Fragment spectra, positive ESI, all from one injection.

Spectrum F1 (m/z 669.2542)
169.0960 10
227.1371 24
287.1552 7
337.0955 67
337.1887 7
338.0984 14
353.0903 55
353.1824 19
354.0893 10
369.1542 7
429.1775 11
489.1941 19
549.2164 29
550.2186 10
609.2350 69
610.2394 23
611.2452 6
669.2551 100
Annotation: Mass differences fit C2H4O2 to 609.2350, C6H12O6 to 489.1941. It comes off at 317 s.

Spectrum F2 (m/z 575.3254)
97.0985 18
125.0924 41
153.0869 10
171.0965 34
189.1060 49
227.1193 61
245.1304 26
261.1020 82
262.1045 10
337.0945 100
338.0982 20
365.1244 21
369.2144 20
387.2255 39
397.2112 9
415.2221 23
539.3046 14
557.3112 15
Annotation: Mass differences fit H2O to 557.3112, 2 H2O to 539.3046. It comes off at 346 s.

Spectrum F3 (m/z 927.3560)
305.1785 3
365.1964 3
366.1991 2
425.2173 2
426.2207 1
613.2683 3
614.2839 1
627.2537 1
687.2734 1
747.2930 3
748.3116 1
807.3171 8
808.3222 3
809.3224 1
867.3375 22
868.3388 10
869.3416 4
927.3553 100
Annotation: Mass differences fit C2H4O2 to 867.3375, C6H12O6 to 747.2930. It comes off at 355 s.

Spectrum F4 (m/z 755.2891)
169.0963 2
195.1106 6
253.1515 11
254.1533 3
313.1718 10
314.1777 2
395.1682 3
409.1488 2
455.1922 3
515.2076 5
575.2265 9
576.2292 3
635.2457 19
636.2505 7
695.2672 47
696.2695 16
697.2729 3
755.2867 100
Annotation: Mass differences fit C2H4O2 to 695.2672, C6H12O6 to 575.2265. It comes off at 332 s.

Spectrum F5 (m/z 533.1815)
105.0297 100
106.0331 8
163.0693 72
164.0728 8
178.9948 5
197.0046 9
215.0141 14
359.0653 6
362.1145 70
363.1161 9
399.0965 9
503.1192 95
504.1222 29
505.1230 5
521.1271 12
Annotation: Tentative composition C30H29O9+. Another ion of the same compound would help confirm this. Some main peaks are unassigned, so the spectrum may be mixed. It comes off at 396 s.

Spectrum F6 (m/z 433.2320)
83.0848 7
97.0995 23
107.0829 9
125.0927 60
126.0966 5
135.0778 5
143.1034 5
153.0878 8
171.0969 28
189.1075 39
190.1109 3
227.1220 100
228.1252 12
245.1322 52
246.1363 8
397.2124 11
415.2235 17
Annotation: Mass differences fit H2O to 415.2235, 2 H2O to 397.2124. By mass alone: 97.0995 C7H13+, 83.0848 C6H11+. It comes off at 294 s.

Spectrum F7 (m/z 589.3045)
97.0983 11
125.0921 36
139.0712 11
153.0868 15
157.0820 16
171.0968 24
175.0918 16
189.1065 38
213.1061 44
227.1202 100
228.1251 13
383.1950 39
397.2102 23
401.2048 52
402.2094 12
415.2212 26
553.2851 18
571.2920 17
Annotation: Mass differences fit H2O to 571.2920, 2 H2O to 553.2851. It comes off at 339 s.

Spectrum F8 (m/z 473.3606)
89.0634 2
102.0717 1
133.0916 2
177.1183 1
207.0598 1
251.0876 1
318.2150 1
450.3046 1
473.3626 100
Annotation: Tentative composition C30H49O4+. A better scan would help confirm this. It comes off at 442 s.

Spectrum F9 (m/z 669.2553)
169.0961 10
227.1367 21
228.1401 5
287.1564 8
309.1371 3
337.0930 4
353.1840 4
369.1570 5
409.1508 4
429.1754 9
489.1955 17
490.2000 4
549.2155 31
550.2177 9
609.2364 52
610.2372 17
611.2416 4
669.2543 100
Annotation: Mass differences fit C2H4O2 to 609.2364, C6H12O6 to 489.1955. It comes off at 318 s.

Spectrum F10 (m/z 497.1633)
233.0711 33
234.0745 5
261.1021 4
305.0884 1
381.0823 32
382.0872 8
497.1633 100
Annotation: Formula candidates: C18H29N2O14+, score 0.15. It comes off at 341 s.

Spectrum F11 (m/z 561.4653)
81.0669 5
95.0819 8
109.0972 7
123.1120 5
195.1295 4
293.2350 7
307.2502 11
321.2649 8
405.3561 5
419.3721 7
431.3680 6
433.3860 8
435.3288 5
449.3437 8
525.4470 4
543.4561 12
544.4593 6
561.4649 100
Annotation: Mass differences fit H2O to 543.4561, 2 H2O to 525.4470. It comes off at 409 s.

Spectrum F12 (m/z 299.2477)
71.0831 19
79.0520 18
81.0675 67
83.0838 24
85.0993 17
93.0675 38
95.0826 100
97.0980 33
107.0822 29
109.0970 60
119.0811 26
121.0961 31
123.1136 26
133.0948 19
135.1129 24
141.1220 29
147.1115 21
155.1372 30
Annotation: By mass alone: 83.0838 C6H11+. It comes off at 373 s.

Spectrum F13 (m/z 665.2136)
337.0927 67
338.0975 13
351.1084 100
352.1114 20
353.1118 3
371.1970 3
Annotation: Formula candidates: C31H37O16+, score 0.21. It comes off at 382 s.

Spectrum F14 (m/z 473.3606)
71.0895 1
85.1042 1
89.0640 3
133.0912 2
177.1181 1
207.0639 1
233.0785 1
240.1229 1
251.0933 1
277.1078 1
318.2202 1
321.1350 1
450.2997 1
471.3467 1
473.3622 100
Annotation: Tentative composition C30H49O4+. A better scan would help confirm this. It comes off at 443 s.

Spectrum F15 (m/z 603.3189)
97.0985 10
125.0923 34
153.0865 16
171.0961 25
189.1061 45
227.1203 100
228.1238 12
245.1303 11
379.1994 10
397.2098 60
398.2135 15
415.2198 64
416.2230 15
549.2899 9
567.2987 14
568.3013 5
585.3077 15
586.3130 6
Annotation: Mass differences fit H2O to 585.3077, 2 H2O to 567.2987. It comes off at 349 s.

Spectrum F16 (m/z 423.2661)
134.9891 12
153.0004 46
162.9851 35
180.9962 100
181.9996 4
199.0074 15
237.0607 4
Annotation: Formula candidates: C23H39N2O3S+, score 0.11. It comes off at 450 s.

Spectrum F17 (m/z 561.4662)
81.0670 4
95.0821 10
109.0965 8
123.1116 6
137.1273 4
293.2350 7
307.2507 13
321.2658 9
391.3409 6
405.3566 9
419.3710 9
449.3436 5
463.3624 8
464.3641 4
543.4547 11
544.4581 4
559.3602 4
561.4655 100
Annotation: Mass differences fit H2O to 543.4547. It comes off at 405 s.

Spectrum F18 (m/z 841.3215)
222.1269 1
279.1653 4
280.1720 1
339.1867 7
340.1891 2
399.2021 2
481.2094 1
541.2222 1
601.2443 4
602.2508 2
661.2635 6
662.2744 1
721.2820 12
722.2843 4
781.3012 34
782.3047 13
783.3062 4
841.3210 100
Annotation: Mass differences fit C2H4O2 to 781.3012, C6H12O6 to 661.2635. It comes off at 342 s.

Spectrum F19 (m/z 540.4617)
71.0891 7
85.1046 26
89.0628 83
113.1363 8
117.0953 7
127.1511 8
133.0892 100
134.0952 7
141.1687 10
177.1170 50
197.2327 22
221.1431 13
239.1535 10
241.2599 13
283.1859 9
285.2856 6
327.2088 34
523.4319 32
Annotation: Tentative composition C32H62NO5+. A better scan would help confirm this. (p = 0.69). It comes off at 472 s.
Peaks:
523.4319 = C32H59O5+ (loss of NH3)

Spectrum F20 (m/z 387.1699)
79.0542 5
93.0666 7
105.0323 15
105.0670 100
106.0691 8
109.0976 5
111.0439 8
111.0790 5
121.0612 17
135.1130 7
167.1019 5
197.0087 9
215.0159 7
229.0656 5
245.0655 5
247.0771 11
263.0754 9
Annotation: Ion C21H27N2O3S+, likely [M+H]+ of C21H26N2O3S; structure open. A better scan would help confirm this. (p = 0.71). It comes off at 316 s.
Peaks:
263.0754 = C14H15O3S+
247.0771 = C14H15O2S+
245.0655 = C14H13O2S+
229.0656 = C9H13N2O3S+
215.0159 = C12H7O2S+
135.1130 = C5H15N2O2+
121.0612 = C3H9N2O3+
111.0790 = C7H11O+
111.0439 = C6H7O2+
105.0670 = C3H9N2O2+
105.0323 = C7H5O+
93.0666 = C2H9N2O2+
79.0542 = C6H7+

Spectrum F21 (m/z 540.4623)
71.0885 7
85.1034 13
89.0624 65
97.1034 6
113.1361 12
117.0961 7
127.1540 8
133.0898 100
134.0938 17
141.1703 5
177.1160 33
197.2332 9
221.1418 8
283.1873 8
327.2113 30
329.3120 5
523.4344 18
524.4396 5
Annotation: Tentative composition C32H62NO5+. A better scan would help confirm this. (p = 0.69). It comes off at 473 s.
Peaks:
523.4344 = C32H59O5+ (loss of NH3)

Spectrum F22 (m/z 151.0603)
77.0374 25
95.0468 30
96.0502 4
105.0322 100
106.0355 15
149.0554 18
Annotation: Ion C6H7N4O+, likely [M+H]+ of C6H6N4O; structure open. A better scan would help confirm this. (p = 0.82). It comes off at 361 s.

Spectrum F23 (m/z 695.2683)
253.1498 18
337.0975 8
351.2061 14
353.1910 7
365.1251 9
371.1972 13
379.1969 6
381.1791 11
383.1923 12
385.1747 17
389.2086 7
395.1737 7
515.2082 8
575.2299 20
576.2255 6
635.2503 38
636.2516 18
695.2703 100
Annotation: Mass differences fit C2H4O2 to 635.2503, C6H12O6 to 515.2082. It comes off at 330 s.

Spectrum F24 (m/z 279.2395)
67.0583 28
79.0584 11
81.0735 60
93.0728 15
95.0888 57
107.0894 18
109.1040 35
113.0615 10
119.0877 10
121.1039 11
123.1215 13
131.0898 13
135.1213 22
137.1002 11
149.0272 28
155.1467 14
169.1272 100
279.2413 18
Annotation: No annotation. It comes off at 422 s.

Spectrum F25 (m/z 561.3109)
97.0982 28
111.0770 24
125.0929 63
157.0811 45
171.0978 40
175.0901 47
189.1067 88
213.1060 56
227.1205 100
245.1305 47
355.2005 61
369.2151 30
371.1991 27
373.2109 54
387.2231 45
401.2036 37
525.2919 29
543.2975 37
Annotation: Mass differences fit H2O to 543.2975, 2 H2O to 525.2919. It comes off at 332 s.

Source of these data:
Organism: Homo sapiens
Instrument: maXis
Preparation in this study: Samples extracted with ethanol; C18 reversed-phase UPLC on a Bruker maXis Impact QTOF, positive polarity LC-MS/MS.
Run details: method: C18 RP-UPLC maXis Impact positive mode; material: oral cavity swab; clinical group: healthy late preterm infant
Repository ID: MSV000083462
